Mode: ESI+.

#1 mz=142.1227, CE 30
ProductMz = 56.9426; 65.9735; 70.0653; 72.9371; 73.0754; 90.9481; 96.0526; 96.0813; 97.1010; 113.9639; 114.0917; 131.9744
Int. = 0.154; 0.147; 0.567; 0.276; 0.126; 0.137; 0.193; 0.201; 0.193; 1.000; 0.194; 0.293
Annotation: Ion formula C8H16NO+; adduct and structure open. The spectrum may be mixed. Elutes at 888 s.

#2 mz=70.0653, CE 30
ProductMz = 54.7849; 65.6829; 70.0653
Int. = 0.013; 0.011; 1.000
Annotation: Ion formula C4H8N+; adduct and structure open. Possibly formed in the source. Elutes at 882 s.

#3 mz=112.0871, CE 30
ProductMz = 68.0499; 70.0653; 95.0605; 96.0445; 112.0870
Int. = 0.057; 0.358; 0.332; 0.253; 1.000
ann = C4H6N+; C4H8N+; C5H7N2+; -; C5H10N3+ (precursor)
Annotation: Likely formula C5H9N3 ([M+H]+, ion C5H10N3+). Elutes at 865 s.
Chance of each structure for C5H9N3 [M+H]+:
2,5-dihydropyrrole-1-carboximidamide, N=C(N)N1CC=CC1 (0.29)
5-imino-3,4-dihydro-2H-pyridin-6-amine, N=C1CCCN=C1N (0.06)
not listed (0.65)

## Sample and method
Sample origin: Arabidopsis thaliana
Acquired on: Thermo Q Exactive HF hybrid Orbitrap
Method: HILIC amide, positive mode
Material: plant tissue
Data set: Arabidopsis Nit1 knockout metabolomics
Accession: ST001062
